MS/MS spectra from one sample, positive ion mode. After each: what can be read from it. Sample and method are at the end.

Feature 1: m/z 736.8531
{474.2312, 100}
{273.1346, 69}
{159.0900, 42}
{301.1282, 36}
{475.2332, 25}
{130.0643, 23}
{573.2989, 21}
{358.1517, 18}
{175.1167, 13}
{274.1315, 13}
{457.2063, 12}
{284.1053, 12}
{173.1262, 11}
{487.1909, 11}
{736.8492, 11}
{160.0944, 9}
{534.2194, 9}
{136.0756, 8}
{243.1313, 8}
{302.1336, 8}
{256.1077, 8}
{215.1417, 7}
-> Small ions: 159.0900 C10H11N2+, 136.0756 C8H10NO+, 130.0643 C9H8N+. Observed at 3.8 min.

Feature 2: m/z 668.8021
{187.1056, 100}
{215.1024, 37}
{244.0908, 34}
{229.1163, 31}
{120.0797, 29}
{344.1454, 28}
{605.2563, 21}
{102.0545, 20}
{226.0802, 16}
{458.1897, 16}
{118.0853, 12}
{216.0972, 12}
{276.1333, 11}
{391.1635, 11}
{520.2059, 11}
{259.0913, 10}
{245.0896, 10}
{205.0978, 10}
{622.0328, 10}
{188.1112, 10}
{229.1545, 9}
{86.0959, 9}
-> Small ions: 118.0853 C5H12NO2+, 102.0545 C4H8NO2+, 86.0959 C5H12N+. Observed at 3.7 min.

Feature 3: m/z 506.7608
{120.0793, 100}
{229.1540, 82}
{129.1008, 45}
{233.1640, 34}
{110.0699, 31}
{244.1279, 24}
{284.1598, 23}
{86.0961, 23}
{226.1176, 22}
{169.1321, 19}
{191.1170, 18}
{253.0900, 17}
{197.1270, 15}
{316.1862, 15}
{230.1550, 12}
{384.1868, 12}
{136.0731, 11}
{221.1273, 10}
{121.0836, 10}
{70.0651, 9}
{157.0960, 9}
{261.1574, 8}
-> Small ions: 86.0961 C5H12N+, 70.0651 C4H8N+. Observed at 3.5 min.

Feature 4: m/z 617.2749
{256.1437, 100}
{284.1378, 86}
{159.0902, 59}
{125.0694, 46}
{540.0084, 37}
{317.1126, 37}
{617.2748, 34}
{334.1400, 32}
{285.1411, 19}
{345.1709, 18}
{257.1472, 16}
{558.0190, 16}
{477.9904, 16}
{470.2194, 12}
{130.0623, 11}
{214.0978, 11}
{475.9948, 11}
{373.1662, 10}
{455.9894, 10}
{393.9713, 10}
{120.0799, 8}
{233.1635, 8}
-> Tentative composition C32H37N6O7+. Observed at 3.6 min.
Candidates for C32H36N6O7 [M+H]+, with the chance of each: O=C(O)CCC(NC(=O)C(Cc1c[nH]c2ccccc12)NC(=O)C(Cc1c[nH]c2ccccc12)NC(=O)C1CCCN1)C(=O)O (in silico): 0.11; not listed: 0.89
Assigned peaks: 334.1400 C21H20NO3+; 284.1378 C16H18N3O2+; 233.1635 C14H21N2O+; 159.0902 C10H11N2+; 125.0694 C6H9N2O+

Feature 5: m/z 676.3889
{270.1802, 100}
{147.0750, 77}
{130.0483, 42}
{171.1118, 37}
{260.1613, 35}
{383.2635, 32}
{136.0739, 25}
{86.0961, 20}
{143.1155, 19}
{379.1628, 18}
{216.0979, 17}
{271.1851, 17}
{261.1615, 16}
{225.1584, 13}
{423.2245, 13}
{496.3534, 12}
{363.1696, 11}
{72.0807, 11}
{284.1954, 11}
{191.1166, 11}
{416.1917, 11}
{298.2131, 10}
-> Small ions: 86.0961 C5H12N+, 72.0807 C4H10N+. Observed at 4.5 min.

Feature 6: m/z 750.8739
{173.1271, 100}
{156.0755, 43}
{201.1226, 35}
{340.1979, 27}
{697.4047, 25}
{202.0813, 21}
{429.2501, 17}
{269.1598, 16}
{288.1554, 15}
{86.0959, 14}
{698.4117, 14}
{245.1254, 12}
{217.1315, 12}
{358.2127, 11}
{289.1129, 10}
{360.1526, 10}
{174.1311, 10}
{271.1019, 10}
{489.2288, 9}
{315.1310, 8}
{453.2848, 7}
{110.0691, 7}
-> Small ions: 86.0959 C5H12N+. Observed at 3.6 min.

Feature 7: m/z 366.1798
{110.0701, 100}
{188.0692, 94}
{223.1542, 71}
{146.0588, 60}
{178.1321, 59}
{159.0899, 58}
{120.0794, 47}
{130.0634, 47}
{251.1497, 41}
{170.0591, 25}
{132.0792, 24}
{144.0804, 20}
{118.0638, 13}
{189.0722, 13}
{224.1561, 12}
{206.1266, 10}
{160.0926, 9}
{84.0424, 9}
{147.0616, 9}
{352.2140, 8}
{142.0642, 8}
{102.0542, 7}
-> Small ions: 144.0804 C10H10N+, 142.0642 C10H8N+, 118.0638 C8H8N+, 102.0542 C4H8NO2+. Candidate ion formulas, none certain: C14H29N3O6P+, score 0.09. Observed at 3.8 min.

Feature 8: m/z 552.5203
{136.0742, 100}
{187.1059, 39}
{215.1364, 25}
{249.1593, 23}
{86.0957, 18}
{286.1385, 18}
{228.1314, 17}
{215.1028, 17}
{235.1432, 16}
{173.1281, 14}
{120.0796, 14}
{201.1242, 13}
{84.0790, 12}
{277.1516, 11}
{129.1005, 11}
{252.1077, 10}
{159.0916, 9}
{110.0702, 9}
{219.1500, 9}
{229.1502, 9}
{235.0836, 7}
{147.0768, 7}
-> Small ions: 86.0957 C5H12N+, 84.0790 C5H10N+. Observed at 3.5 min.

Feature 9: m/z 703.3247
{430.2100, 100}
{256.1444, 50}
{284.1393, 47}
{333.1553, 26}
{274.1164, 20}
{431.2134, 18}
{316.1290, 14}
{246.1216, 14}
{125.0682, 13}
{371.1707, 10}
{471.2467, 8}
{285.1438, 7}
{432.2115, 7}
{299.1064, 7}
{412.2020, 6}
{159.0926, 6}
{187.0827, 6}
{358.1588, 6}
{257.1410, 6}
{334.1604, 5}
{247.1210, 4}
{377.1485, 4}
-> Likely NC(=O)CCC(NC(=O)C(Cc1c[nH]c2ccccc12)NC(=O)C1CCCN1C(=O)C(Cc1c[nH]c2ccccc12)NC(=O)C(N)CO)C(=O)O or a close isomer (C35H42N8O8, [M+H]+). Observed at 3.8 min.
Candidates for C35H42N8O8 [M+H]+, with the chance of each: NC(=O)CCC(NC(=O)C(Cc1c[nH]c2ccccc12)NC(=O)C1CCCN1C(=O)C(Cc1c[nH]c2ccccc12)NC(=O)C(N)CO)C(=O)O: 0.73; not listed: 0.27
Assigned peaks: 274.1164 C14H16N3O3+; 247.1210 C17H15N2+; 246.1216 C13H16N3O2+

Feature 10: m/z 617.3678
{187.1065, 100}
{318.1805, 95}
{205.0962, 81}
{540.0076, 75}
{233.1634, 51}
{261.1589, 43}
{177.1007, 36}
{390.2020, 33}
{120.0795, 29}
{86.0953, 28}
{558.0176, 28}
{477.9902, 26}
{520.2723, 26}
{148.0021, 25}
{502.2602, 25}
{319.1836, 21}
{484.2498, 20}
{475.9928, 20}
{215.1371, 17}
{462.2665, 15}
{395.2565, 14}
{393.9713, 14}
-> Small ions: 86.0953 C5H12N+. Observed at 3.9 min.

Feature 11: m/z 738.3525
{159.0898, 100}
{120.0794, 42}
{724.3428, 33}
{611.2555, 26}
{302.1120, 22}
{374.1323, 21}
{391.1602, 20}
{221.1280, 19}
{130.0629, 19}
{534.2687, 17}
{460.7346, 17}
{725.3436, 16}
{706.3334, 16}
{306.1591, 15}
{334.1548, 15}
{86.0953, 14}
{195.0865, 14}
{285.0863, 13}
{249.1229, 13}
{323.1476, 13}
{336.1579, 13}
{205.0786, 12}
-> Tentative composition C41H48N5O8+. Observed at 4.1 min.
Assigned peaks: 336.1579 C21H22NO3+; 302.1120 C15H16N3O4+; 249.1229 C13H17N2O3+; 221.1280 C12H17N2O2+; 195.0865 C8H11N4O2+; 159.0898 C10H11N2+; 130.0629 C9H8N+; 86.0953 C5H12N+

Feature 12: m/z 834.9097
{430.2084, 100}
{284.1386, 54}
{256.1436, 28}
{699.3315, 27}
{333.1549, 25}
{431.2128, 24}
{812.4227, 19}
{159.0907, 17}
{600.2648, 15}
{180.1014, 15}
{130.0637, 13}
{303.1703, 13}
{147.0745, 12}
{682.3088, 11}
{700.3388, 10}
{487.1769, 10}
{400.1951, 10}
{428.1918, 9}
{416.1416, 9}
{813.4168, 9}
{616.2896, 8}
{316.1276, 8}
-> Small ions: 147.0745 C5H11N2O3+, 130.0637 C9H8N+. Observed at 4.0 min.

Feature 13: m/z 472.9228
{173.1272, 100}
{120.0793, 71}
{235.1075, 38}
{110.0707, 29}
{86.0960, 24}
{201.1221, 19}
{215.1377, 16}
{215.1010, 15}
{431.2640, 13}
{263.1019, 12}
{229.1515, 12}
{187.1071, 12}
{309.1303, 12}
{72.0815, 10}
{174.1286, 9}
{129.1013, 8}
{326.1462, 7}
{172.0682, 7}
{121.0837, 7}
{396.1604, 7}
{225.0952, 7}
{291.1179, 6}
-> Small ions: 86.0960 C5H12N+, 72.0815 C4H10N+. Observed at 3.5 min.

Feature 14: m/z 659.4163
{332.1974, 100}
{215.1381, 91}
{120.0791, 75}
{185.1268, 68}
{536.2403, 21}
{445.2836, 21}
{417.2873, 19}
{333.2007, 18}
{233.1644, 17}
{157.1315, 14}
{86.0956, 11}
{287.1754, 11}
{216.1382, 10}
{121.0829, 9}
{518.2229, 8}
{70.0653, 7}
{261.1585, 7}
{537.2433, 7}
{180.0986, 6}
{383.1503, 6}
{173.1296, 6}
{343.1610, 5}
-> Small ions: 86.0956 C5H12N+, 70.0653 C4H8N+. Observed at 4.1 min.

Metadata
Organism or sample type: Mus musculus
Mass spectrometer: impact
Method: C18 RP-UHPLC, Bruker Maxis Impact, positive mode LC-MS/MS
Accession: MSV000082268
